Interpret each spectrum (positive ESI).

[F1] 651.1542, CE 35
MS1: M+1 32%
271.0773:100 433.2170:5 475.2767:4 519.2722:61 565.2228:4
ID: The ion is C29H31O17+. This scan alone may not settle the call. RT 2991 s.

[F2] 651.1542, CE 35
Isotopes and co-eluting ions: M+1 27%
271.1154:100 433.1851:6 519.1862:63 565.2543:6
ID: Candidate ion formulas, none certain: C27H32NaO17+ 0.16. RT 2944 s.

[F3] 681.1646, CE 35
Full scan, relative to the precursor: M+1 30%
286.2162:10 301.1022:100[C24H13+] 549.1752:54
ID: Likely formula C30H32O18 ([M+H]+, ion C30H33O18+). This scan alone may not settle the call. Confidence 0.70. RT 2950 s.
Chance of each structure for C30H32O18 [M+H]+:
- Chrysoeriol 7-O-(6''-malonyl-apiosyl-glucoside), COc1cc(-c2cc(=O)c3c(O)cc(OC4OC(COC(=O)CC(=O)O)C(O)C(O)C4OC4OCC(O)(CO)C4O)cc3o2)ccc1O: 0.10
- something else: 0.90

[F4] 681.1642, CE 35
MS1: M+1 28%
286.1323:10 301.1593:100[C22H21O+] 433.2302:5 549.1883:54
ID: Likely formula C30H32O18 ([M+H]+, ion C30H33O18+). This scan alone may not settle the call. Confidence 0.70. RT 2945 s.
Chance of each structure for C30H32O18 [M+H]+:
- Chrysoeriol 7-O-(6''-malonyl-apiosyl-glucoside), COc1cc(-c2cc(=O)c3c(O)cc(OC4OC(COC(=O)CC(=O)O)C(O)C(O)C4OC4OCC(O)(CO)C4O)cc3o2)ccc1O: 0.10
- something else: 0.90

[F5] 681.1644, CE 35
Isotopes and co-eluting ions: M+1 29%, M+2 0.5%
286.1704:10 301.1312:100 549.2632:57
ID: Ion formula probably C30H33O18+. This scan alone may not settle the call. RT 2949 s.

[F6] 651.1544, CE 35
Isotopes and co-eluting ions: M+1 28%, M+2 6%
271.0963:100[C16H15O4+] 433.2111:5 519.2843:61 565.2370:4
ID: The ion is C29H31O17+. This scan alone may not settle the call. Confidence 0.98. RT 2997 s.

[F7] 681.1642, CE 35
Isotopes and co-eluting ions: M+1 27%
286.1929:10 301.1062:100[C17H17O5+] 433.3195:4 549.2667:56
ID: Likely formula C30H32O18 ([M+H]+, ion C30H33O18+). This scan alone may not settle the call. Confidence 0.70. RT 2947 s.
Chance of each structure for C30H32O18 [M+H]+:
- Chrysoeriol 7-O-(6''-malonyl-apiosyl-glucoside), COc1cc(-c2cc(=O)c3c(O)cc(OC4OC(COC(=O)CC(=O)O)C(O)C(O)C4OC4OCC(O)(CO)C4O)cc3o2)ccc1O: 0.10
- something else: 0.90

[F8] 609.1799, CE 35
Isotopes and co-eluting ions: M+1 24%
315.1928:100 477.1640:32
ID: Ion formula probably C28H33O15+. This scan alone may not settle the call. RT 2997 s.

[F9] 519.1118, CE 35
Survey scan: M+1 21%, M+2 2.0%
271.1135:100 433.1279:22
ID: Ion formula probably C24H23O13+. This scan alone may not settle the call. RT 2999 s.

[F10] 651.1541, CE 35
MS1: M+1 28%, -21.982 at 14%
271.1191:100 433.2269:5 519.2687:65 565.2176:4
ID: The ion is C29H31O17+. This scan alone may not settle the call. RT 2983 s.

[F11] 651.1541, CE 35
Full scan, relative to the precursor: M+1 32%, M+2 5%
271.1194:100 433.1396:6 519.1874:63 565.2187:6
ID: The ion is C29H31O17+. This scan alone may not settle the call. RT 2993 s.

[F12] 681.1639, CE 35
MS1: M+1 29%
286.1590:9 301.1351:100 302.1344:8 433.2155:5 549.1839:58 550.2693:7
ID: Ion formula probably C30H33O18+. This scan alone may not settle the call. Some main peaks are unassigned, so the spectrum may be mixed. RT 2943 s.

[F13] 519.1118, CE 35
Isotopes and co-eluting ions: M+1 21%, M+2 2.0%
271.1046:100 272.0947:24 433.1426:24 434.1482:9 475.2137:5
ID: Ion formula probably C24H23O13+. This scan alone may not settle the call. RT 3000 s.

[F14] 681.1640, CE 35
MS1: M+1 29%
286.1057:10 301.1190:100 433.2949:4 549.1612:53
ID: Ion formula probably C30H33O18+. This scan alone may not settle the call. Some main peaks are unassigned, so the spectrum may be mixed. RT 2944 s.

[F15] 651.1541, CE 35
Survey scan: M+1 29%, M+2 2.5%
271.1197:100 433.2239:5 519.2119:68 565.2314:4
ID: The ion is C29H31O17+. This scan alone may not settle the call. RT 2996 s.

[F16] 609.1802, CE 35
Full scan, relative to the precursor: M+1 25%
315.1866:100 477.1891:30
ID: Ion formula probably C28H33O15+. This scan alone may not settle the call. Some main peaks are unassigned, so the spectrum may be mixed. RT 2990 s.

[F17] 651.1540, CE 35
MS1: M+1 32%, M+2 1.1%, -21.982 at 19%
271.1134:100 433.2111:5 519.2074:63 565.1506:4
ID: The ion is C29H31O17+. This scan alone may not settle the call. RT 2982 s.

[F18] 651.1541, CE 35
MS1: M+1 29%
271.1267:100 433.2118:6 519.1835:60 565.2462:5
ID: The ion is C29H31O17+. This scan alone may not settle the call. Some main peaks are unassigned, so the spectrum may be mixed. RT 2998 s.

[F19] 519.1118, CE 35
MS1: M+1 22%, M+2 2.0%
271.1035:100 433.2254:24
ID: Ion formula probably C24H23O13+. This scan alone may not settle the call. RT 3001 s.

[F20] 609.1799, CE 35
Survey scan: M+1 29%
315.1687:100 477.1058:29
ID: Ion formula probably C28H33O15+. This scan alone may not settle the call. Some main peaks are unassigned, so the spectrum may be mixed. RT 2994 s.

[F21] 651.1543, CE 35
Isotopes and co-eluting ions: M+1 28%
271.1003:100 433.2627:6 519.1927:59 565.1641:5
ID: The ion is C29H31O17+. This scan alone may not settle the call. RT 2987 s.

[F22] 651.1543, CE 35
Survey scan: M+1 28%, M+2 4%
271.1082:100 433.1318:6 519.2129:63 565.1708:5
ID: The ion is C29H31O17+. This scan alone may not settle the call. Some main peaks are unassigned, so the spectrum may be mixed. RT 2985 s.

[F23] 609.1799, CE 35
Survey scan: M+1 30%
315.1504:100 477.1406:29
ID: Ion formula probably C28H33O15+. This scan alone may not settle the call. Some main peaks are unassigned, so the spectrum may be mixed. RT 2989 s.

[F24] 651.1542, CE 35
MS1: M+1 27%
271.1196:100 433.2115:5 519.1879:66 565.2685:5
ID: The ion is C29H31O17+. This scan alone may not settle the call. RT 3000 s.

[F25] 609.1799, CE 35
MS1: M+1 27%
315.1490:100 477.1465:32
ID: Ion formula probably C28H33O15+. This scan alone may not settle the call. Some main peaks are unassigned, so the spectrum may be mixed. RT 2995 s.

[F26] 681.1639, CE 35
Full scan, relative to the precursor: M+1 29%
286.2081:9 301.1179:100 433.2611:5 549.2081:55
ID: Ion formula probably C30H33O18+. This scan alone may not settle the call. Some main peaks are unassigned, so the spectrum may be mixed. RT 2942 s.

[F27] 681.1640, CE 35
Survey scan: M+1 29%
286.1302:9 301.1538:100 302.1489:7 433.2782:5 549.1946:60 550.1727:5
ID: Ion formula probably C30H33O18+. This scan alone may not settle the call. Some main peaks are unassigned, so the spectrum may be mixed. RT 2945 s.

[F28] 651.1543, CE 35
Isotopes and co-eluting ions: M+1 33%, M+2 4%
271.1021:100[C9H19O9+] 433.1834:5 519.1995:61 565.2404:5
ID: The ion is C29H31O17+. This scan alone may not settle the call. Confidence 0.98. RT 2989 s.

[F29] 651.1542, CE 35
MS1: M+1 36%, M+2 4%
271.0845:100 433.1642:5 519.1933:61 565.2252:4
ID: The ion is C29H31O17+. This scan alone may not settle the call. Some main peaks are unassigned, so the spectrum may be mixed. RT 2994 s.

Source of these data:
Listed for the study as a whole: Petroselinum crispum, blank sample
Acquired on: LTQ-FT (Thermo Fisher Scientific)
Run details: treatment: cultivation shelf grown, 15N labeled; organism: Petroselinum crispum; tissue: root; cultivar: Paramount
Study: LC-MS analysis of parsley
Repository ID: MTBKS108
